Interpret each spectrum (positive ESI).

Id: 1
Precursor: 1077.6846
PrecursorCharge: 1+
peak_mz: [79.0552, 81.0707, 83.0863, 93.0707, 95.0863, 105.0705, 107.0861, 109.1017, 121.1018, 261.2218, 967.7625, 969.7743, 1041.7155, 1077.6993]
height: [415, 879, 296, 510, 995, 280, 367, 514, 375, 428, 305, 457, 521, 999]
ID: Mass differences fit HCl to 1041.7155. Fragments with one fitting formula: 121.1018 C9H13+, 109.1017 C8H13+, 107.0861 C8H11+, 105.0705 C8H9+, 95.0863 C7H11+, 93.0707 C7H9+, 83.0863 C6H11+, 81.0707 C6H9+, 79.0552 C6H7+. tR 14.6 min.

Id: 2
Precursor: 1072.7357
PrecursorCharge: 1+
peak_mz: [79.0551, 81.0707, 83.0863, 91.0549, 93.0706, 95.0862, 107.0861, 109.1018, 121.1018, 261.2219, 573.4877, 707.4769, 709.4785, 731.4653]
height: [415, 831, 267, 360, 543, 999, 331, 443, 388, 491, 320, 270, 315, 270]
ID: Fragments with one fitting formula: 121.1018 C9H13+, 109.1018 C8H13+, 107.0861 C8H11+, 95.0862 C7H11+, 93.0706 C7H9+, 91.0549 C7H7+, 83.0863 C6H11+, 81.0707 C6H9+, 79.0551 C6H7+. tR 14.4 min.

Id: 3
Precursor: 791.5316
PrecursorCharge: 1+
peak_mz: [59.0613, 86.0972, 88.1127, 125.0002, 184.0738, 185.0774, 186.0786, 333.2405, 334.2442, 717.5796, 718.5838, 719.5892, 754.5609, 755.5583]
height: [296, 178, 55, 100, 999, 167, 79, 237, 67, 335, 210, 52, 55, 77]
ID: Fragments with one fitting formula: 88.1127 C5H14N+, 86.0972 C5H12N+, 59.0613 C2H7N2+. tR 14.5 min.

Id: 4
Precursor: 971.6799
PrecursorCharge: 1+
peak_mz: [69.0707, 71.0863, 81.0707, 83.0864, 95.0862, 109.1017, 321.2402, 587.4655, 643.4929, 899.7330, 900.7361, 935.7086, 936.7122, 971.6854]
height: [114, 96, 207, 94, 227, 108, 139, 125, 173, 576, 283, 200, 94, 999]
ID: Mass differences fit HCl to 935.7086. Fragments with one fitting formula: 109.1017 C8H13+, 95.0862 C7H11+, 83.0864 C6H11+, 81.0707 C6H9+, 71.0863 C5H11+, 69.0707 C5H9+. tR 14.5 min.

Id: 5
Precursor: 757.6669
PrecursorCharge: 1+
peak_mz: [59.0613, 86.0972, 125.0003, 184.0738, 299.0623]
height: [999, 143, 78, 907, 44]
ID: Fragments with one fitting formula: 86.0972 C5H12N+, 59.0613 C2H7N2+. tR 14.4 min.

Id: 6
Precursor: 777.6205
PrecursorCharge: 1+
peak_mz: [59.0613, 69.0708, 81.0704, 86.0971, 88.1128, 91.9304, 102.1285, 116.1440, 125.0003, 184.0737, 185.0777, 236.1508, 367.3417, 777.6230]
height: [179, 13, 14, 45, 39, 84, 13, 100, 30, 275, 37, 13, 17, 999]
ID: Fragments with one fitting formula: 116.1440 C7H18N+, 88.1128 C5H14N+, 86.0971 C5H12N+, 59.0613 C2H7N2+. tR 14.5 min.

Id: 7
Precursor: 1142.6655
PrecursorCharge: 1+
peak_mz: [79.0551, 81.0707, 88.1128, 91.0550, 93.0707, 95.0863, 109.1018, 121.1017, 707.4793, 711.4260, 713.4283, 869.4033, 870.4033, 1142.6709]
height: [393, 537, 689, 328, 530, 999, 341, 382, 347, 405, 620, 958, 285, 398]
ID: Fragments with one fitting formula: 109.1018 C8H13+, 95.0863 C7H11+, 93.0707 C7H9+, 91.0550 C7H7+, 88.1128 C5H14N+, 81.0707 C6H9+, 79.0551 C6H7+. tR 14.6 min.

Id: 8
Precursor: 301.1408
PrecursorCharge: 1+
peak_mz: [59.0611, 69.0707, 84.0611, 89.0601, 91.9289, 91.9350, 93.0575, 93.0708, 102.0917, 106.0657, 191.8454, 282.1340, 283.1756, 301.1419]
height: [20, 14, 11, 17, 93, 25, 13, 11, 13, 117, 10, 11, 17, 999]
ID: Fragments with one fitting formula: 106.0657 C7H8N+, 93.0708 C7H9+, 89.0601 C4H9O2+, 69.0707 C5H9+, 59.0611 C2H7N2+. tR 14.6 min.

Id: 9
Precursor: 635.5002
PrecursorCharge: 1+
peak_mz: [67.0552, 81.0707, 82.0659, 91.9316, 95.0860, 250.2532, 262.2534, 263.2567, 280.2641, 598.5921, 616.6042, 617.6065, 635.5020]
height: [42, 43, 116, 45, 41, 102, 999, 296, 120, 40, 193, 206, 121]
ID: Ion formula C37H72KO5+; adduct and structure open. This ion alone may not settle the call. Much of the strong signal is not assigned to this ion. tR 14.4 min.

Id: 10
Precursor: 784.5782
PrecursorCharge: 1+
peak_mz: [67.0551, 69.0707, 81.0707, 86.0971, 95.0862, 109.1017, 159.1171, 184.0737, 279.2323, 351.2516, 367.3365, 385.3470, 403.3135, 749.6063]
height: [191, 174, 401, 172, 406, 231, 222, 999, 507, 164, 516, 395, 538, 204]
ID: Fragments with one fitting formula: 109.1017 C8H13+, 95.0862 C7H11+, 86.0971 C5H12N+, 81.0707 C6H9+, 69.0707 C5H9+, 67.0551 C5H7+. tR 14.4 min.

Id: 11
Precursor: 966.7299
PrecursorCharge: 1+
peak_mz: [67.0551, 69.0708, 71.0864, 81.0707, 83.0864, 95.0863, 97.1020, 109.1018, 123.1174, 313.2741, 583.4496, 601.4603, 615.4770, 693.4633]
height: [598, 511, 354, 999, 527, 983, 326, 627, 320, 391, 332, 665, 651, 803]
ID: Fragments with one fitting formula: 109.1018 C8H13+, 97.1020 C7H13+, 95.0863 C7H11+, 83.0864 C6H11+, 81.0707 C6H9+, 71.0864 C5H11+, 69.0708 C5H9+, 67.0551 C5H7+. tR 14.4 min.

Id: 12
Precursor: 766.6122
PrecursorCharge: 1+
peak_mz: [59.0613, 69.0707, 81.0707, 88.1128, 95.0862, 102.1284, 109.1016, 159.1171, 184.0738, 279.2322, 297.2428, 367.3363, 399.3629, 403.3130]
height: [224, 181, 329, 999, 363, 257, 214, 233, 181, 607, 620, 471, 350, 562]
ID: Fragments with one fitting formula: 102.1284 C6H16N+, 95.0862 C7H11+, 88.1128 C5H14N+, 81.0707 C6H9+, 69.0707 C5H9+, 59.0613 C2H7N2+. tR 14.5 min.

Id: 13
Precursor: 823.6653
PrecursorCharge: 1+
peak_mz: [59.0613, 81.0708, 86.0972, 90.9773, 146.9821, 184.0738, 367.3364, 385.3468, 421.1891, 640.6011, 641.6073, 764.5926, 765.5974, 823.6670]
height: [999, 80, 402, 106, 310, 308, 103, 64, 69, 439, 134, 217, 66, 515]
annotation: ["C2H7N2+", "C6H9+", "C5H12N+", null, null, null, null, null, null, null, null, "C43H84NNaO6P+ (loss of C3H9N)", null, "C46H93N2NaO6P+ precursor"]
ID: Tentative composition C46H93N2NaO6P+. Estimated probability 0.66. tR 14.4 min.

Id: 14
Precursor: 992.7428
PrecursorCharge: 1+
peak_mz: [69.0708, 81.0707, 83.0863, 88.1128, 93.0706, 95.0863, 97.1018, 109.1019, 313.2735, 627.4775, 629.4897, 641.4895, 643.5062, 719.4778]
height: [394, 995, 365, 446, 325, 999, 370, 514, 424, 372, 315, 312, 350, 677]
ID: Fragments with one fitting formula: 109.1019 C8H13+, 97.1018 C7H13+, 95.0863 C7H11+, 93.0706 C7H9+, 88.1128 C5H14N+, 83.0863 C6H11+, 81.0707 C6H9+, 69.0708 C5H9+. tR 14.6 min.

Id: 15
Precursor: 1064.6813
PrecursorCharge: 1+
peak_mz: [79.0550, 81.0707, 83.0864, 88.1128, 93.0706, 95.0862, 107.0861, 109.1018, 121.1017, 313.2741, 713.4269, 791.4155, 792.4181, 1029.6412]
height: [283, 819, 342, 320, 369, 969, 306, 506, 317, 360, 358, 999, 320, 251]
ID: Fragments with one fitting formula: 109.1018 C8H13+, 107.0861 C8H11+, 95.0862 C7H11+, 93.0706 C7H9+, 88.1128 C5H14N+, 83.0864 C6H11+, 81.0707 C6H9+, 79.0550 C6H7+. tR 14.5 min.

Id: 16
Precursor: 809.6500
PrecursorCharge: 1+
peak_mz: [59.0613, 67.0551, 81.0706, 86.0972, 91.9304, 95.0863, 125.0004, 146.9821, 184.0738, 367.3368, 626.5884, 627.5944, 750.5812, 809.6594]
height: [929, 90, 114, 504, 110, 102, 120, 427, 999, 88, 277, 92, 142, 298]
annotation: ["C2H7N2+", "C5H7+", "C6H9+", "C5H12N+", null, "C7H11+", null, null, null, null, null, null, "C42H82NNaO6P+ (loss of C3H9N)", "C45H91N2NaO6P+ precursor"]
ID: Tentative composition C45H91N2NaO6P+. Estimated probability 0.58. tR 14.5 min.

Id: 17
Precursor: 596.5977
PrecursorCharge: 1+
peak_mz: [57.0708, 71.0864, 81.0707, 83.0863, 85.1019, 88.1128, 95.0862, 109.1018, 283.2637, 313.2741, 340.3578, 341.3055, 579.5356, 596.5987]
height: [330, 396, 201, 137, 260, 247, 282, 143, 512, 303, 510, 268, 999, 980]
annotation: ["C4H9+", "C5H11+", "C6H9+", "C6H11+", "C6H13+", null, "C7H11+", "C8H13+", "C18H35O2+", "C19H37O3+", "C22H46NO+", "C21H41O3+", null, "C38H78NO3+ precursor"]
ID: Ion formula C38H78NO3+; adduct and structure open. This scan alone may not settle the call. Estimated probability 0.96. tR 14.5 min.

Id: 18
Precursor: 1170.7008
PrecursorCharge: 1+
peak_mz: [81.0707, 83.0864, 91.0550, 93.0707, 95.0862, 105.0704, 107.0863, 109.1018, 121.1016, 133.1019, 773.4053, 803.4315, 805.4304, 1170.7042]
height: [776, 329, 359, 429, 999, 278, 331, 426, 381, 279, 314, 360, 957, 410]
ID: Fragments with one fitting formula: 133.1019 C10H13+, 109.1018 C8H13+, 107.0863 C8H11+, 105.0704 C8H9+, 95.0862 C7H11+, 93.0707 C7H9+, 91.0550 C7H7+, 83.0864 C6H11+, 81.0707 C6H9+. tR 14.6 min.

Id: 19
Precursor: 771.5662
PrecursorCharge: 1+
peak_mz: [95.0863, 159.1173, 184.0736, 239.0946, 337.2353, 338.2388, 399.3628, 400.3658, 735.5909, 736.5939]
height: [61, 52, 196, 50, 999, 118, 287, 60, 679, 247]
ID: Mass differences fit HCl to 735.5909. Fragments with one fitting formula: 95.0863 C7H11+. tR 14.4 min.

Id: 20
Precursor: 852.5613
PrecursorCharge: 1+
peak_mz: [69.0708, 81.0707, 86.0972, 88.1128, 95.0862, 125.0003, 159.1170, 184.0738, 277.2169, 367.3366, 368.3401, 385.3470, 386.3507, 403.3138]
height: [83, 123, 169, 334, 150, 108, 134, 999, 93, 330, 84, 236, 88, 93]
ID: Fragments with one fitting formula: 95.0862 C7H11+, 88.1128 C5H14N+, 86.0972 C5H12N+, 81.0707 C6H9+, 69.0708 C5H9+. tR 14.5 min.

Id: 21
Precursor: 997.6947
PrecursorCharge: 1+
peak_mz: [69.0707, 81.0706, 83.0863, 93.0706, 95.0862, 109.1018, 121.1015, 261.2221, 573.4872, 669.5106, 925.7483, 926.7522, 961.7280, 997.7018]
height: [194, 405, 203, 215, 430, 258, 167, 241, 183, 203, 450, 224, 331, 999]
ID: Mass differences fit HCl to 961.7280. Fragments with one fitting formula: 109.1018 C8H13+, 95.0862 C7H11+, 93.0706 C7H9+, 83.0863 C6H11+, 81.0706 C6H9+, 69.0707 C5H9+. tR 14.5 min.

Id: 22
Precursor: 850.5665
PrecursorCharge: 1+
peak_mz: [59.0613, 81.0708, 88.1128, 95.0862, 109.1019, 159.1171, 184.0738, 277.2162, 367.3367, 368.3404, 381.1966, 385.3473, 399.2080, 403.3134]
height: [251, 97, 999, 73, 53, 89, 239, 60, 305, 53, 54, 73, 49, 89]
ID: Fragments with one fitting formula: 109.1019 C8H13+, 95.0862 C7H11+, 88.1128 C5H14N+, 81.0708 C6H9+, 59.0613 C2H7N2+. tR 14.5 min.

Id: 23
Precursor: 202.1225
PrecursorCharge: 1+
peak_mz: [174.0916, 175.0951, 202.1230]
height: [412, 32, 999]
annotation: ["C11H12NO+ (loss of C2H4)", null, "C13H16NO+ precursor"]
ID: Tentatively 6-ethoxy-2,4-dimethylquinoline, CCOc1ccc2nc(C)cc(C)c2c1 (C13H15NO, [M+H]+). Estimated probability 0.66. tR 14.5 min.
Chance of each structure for C13H15NO [M+H]+: 6-ethoxy-2,4-dimethylquinoline, CCOc1ccc2nc(C)cc(C)c2c1: 0.66; none of these: 0.34

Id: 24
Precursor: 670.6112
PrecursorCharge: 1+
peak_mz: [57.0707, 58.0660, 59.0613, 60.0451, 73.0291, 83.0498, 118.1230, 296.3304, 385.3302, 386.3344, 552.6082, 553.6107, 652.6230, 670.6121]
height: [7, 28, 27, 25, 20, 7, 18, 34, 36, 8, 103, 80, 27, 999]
annotation: ["C4H9+", "C3H8N+", null, "C2H6NO+", "C3H5O2+", "C5H7O+", "C6H16NO+", "C20H42N+", null, null, "C37H78NO+", null, null, "C42H81NNaO3+ precursor"]
ID: A weak lead: Cer 42:2;O2, C42H81NO3, [M+Na]+. This ion alone may not settle the call. Estimated probability 0.57. tR 14.5 min.

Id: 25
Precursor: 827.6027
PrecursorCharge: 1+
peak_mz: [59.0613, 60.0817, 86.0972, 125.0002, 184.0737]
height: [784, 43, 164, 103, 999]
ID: Fragments with one fitting formula: 86.0972 C5H12N+, 59.0613 C2H7N2+. tR 14.5 min.

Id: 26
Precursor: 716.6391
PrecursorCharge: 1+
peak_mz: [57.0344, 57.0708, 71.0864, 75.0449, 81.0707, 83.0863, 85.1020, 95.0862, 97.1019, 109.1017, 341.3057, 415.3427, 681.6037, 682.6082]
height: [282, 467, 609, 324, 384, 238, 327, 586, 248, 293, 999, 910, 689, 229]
annotation: ["C3H5O+", "C4H9+", "C5H11+", "C3H7O2+", "C6H9+", "C6H11+", "C6H13+", "C7H11+", "C7H13+", "C8H13+", "C21H41O3+", "C24H47O5+", "C42H81O6+ (loss of H2O + NH3)", null]
ID: [M+NH4]+ of C42H82O7; a weak lead is CCCCCCCCCCCCCCCCCC(=O)OCC(O)COCC(CO)OC(=O)CCCCCCCCCCCCCCCCC or something close to it. Estimated probability 0.53. tR 14.6 min.
Chance of each structure for C42H82O7 [M+NH4]+: CCCCCCCCCCCCCCCCCC(=O)OCC(O)COCC(O)COC(=O)CCCCCCCCCCCCCCCCC: 0.09; CCCCCCCCCCCCCCCCCC(=O)OCC(COCC(O)CO)OC(=O)CCCCCCCCCCCCCCCCC: 0.07; CCCCCCCCCCCCCCCCCC(=O)OCC(O)COCC(CO)OC(=O)CCCCCCCCCCCCCCCCC: 0.05; CCCCCCCCCCCCCCCCCC(=O)OC(CO)COCC(CO)OC(=O)CCCCCCCCCCCCCCCCC: 0.03; none of these: 0.76

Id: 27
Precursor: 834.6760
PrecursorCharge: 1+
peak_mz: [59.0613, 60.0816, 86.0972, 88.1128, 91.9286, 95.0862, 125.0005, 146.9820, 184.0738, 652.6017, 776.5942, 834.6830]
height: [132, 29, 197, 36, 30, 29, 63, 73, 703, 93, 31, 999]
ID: Fragments with one fitting formula: 88.1128 C5H14N+, 86.0972 C5H12N+, 59.0613 C2H7N2+. tR 14.5 min.

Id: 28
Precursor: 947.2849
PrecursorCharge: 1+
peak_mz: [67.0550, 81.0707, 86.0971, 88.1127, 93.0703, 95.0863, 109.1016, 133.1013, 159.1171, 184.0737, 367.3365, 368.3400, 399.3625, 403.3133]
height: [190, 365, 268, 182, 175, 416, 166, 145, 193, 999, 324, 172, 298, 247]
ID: Fragments with one fitting formula: 95.0863 C7H11+, 93.0703 C7H9+, 88.1127 C5H14N+, 86.0971 C5H12N+, 81.0707 C6H9+, 67.0550 C5H7+. tR 14.5 min.

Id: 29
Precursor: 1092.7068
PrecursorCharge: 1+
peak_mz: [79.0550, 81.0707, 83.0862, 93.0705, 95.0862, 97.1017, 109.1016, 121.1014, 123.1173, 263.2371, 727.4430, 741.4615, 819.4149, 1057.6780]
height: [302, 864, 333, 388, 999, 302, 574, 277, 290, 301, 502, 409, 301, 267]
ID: Mass differences fit H2O + NH3 to 1057.6780. Fragments with one fitting formula: 97.1017 C7H13+, 95.0862 C7H11+, 93.0705 C7H9+, 83.0862 C6H11+, 81.0707 C6H9+, 79.0550 C6H7+. tR 14.5 min.

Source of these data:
Species: Homo sapiens
MS platform: Q-Exactive
Preparation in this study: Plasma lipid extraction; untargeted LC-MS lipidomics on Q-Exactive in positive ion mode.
Material: plasma
Method: positive mode LC-MS, Q-Exactive
Clinical group: normal control
Project: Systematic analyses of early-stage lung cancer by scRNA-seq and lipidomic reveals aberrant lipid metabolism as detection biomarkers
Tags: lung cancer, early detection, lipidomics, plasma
